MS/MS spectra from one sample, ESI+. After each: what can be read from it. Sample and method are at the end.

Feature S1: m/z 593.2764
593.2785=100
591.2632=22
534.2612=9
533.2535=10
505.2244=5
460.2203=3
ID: Tentative composition C35H37N4O5+. Eluted at 8.8 min.

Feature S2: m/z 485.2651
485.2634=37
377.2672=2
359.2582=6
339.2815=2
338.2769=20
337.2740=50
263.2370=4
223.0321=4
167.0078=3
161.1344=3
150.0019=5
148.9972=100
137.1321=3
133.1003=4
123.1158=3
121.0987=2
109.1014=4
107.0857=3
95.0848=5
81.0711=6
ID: Tentatively CCCCCC=CCC=CCCCCCCCC(=O)OCC(O)COP(=O)(O)OCC or a related isomer (C23H43O7P, [M+Na]+). Likely class: Glycerophospholipids. (p = 0.52). Eluted at 7.4 min.
Ranked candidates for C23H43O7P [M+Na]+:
  0.35 CCCCCC=CCC=CCCCCCCCC(=O)OCC(O)COP(=O)(O)OCC
  0.07 CCCCCC=CCC=CCCCCCCCC(=O)OCC(O)COP(=O)(OC)OC (in silico)
  0.58 not listed
Annotated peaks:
  95.0848 C7H11+
  148.9972 C2H7NaO4P+
  337.2740 C21H37O3+ loss of C2H6NaO4P
  485.2634 precursor

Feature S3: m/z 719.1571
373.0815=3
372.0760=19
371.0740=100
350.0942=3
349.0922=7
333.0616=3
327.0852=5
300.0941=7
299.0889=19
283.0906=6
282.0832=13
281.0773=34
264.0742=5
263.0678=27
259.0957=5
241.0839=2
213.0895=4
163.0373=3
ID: Ion C34H32NaO16+, likely [2M+Na]+ of C17H16O8; structure open. This ion alone may not settle the call. (p = 0.82). Eluted at 3.1 min.
Annotated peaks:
  259.0957 C15H15O4+
  263.0678 C15H12NaO3+
  281.0773 C15H14NaO4+
  349.0922 C17H17O8+

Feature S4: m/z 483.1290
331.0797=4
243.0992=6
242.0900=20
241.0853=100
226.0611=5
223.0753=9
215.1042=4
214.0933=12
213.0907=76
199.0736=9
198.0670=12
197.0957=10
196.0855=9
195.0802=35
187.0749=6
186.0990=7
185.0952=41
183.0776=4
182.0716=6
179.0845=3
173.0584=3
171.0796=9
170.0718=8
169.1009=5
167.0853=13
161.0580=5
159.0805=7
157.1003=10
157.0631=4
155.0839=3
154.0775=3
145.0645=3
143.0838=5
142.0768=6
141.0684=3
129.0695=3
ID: Likely lactucopicrin, C=C1C(=O)OC2C3C(COC(=O)C(=O)O)=CC(=O)C3=C(C)CC(OC(=O)Cc3ccc(O)cc3)C12 or a close isomer (C25H22O10, [M+H]+). (p = 0.80). Eluted at 4.5 min.
Ranked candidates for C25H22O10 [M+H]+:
  0.48 lactucopicrin, C=C1C(=O)OC2C3C(COC(=O)C(=O)O)=CC(=O)C3=C(C)CC(OC(=O)Cc3ccc(O)cc3)C12
  0.52 not listed
Annotated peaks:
  157.1003 C12H13+
  159.0805 C11H11O+
  167.0853 C13H11+
  169.1009 C13H13+
  171.0796 C12H11O+
  185.0952 C13H13O+
  187.0749 C12H11O2+
  195.0802 C14H11O+
  197.0957 C14H13O+
  198.0670 C13H10O2+•
  199.0736 C13H11O2+
  213.0907 C14H13O2+
  223.0753 C15H11O2+
  241.0853 C15H13O3+

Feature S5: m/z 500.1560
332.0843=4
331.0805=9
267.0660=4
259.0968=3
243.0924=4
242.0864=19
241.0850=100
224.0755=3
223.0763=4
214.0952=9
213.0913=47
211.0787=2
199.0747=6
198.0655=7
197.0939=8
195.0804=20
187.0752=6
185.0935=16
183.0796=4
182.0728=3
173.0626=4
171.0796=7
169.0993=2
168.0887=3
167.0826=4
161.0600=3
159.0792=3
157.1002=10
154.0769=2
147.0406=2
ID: Tentatively lactucopicrin, C=C1C(=O)OC2C3C(COC(=O)C(=O)O)=CC(=O)C3=C(C)CC(OC(=O)Cc3ccc(O)cc3)C12 or a related isomer (C25H22O10, [M+NH4]+). (p = 0.61). Eluted at 4.6 min.
Ranked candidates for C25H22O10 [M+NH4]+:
  0.18 lactucopicrin, C=C1C(=O)OC2C3C(COC(=O)C(=O)O)=CC(=O)C3=C(C)CC(OC(=O)Cc3ccc(O)cc3)C12
  0.82 not listed
Annotated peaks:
  157.1002 C12H13+
  171.0796 C12H11O+
  187.0752 C12H11O2+
  195.0804 C14H11O+
  199.0747 C13H11O2+
  213.0913 C14H13O2+
  241.0850 C15H13O3+
  331.0805 C17H15O7+ loss of C8H11NO3

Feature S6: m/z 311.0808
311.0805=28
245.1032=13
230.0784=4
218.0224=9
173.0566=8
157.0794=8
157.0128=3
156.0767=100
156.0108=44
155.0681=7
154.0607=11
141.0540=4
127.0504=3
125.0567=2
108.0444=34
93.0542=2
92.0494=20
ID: Likely Sulfadimethoxine, COc1cc(NS(=O)(=O)c2ccc(N)cc2)nc(OC)n1 (C12H14N4O4S, [M+H]+). (p = 0.79). Eluted at 4.3 min.
Ranked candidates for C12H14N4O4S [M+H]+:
  0.79 Sulfadimethoxine, COc1cc(NS(=O)(=O)c2ccc(N)cc2)nc(OC)n1
  0.09 sulphamoprine, COc1cc(OC)nc(NS(=O)(=O)c2ccc(N)cc2)n1
  0.05 Sulfadoxine, COc1ncnc(NS(=O)(=O)c2ccc(N)cc2)c1OC
  0.07 not listed
Annotated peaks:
  92.0494 C6H6N+ (*c1ccc(N)cc1)
  108.0444 C6H6NO+
  141.0540 C7H9O3+ loss of C5H6N4OS
  154.0607 C6H8N3O2+ (*Nc1cc(OC)nc(OC)n1)
  156.0108 C6H6NO2S+ (*S(=O)(=O)c1ccc(N)cc1)
  156.0767 C6H10N3O2+ (*Nc1cc(OC)nc(OC)n1)
  173.0566 C6H9N2O4+ loss of C6H6N2S
  218.0224 C6H8N3O4S+ (*S(=O)(=O)Nc1cc(OC)nc(OC)n1)
  245.1032 C12H13N4O2+ loss of H2O2S
  311.0805 precursor

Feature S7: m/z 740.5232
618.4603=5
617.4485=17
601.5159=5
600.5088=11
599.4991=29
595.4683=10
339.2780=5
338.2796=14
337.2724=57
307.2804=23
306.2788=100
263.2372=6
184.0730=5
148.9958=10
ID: Tentatively LNAPE 18:2/N-18:2, CCCCCC=CCC=CCCCCCCCC(=O)NCCOP(=O)(O)OCC(O)COC(=O)CCCCCCCC=CCC=CCCCCC or a related isomer (C41H74NO8P, [M+H]+). (p = 0.64). Eluted at 9.2 min.
Ranked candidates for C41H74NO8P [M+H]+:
  0.64 LNAPE 18:2/N-18:2, CCCCCC=CCC=CCCCCCCCC(=O)NCCOP(=O)(O)OCC(O)COC(=O)CCCCCCCC=CCC=CCCCCC
  0.36 not listed
Annotated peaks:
  184.0730 C5H15NO4P+
  263.2372 C18H31O+
  306.2788 C20H36NO+
  337.2724 C21H37O3+
  338.2796 C17H41NO3P+
  599.4991 C39H67O4+ loss of C2H8NO4P
  600.5088 C35H71NO4P+ loss of C6H4O4
  601.5159 C39H69O4+ loss of C2H6NO4P

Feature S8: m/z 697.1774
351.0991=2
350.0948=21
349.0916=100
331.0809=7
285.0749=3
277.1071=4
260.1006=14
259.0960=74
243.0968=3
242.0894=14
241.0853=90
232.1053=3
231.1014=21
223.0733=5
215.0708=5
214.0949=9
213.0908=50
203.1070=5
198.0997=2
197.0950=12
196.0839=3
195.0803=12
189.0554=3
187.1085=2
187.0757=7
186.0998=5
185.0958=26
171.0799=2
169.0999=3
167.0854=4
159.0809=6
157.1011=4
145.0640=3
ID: Tentative composition C34H33O16+. This ion alone may not settle the call. (p = 0.72). Eluted at 3.0 min.
Annotated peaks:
  159.0809 C11H11O+
  185.0958 C13H13O+
  187.0757 C12H11O2+
  195.0803 C14H11O+
  197.0950 C14H13O+
  203.1070 C13H15O2+
  213.0908 C14H13O2+
  215.0708 C13H11O3+
  231.1014 C14H15O3+
  241.0853 C15H13O3+
  259.0960 C15H15O4+
  331.0809 C17H15O7+
  349.0916 C17H17O8+

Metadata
Source given for the study: food metagenome
Acquired on: maXis
Study design: Untargeted LC-MS/MS metabolomics of a wide range of fruit, vegetable and other plant foods extracted with ethanol, as part of the Global FoodOmics project. Runs are single food items, with solvent blanks and standard mixes; no treatment comparison is intended.
Preparation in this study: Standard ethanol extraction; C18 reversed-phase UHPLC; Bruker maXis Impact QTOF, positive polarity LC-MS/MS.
Material: dandelion green
Extract: ethanol
Method: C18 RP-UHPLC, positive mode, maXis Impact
Project: GFOP - Food - Plate20 fruit/veg
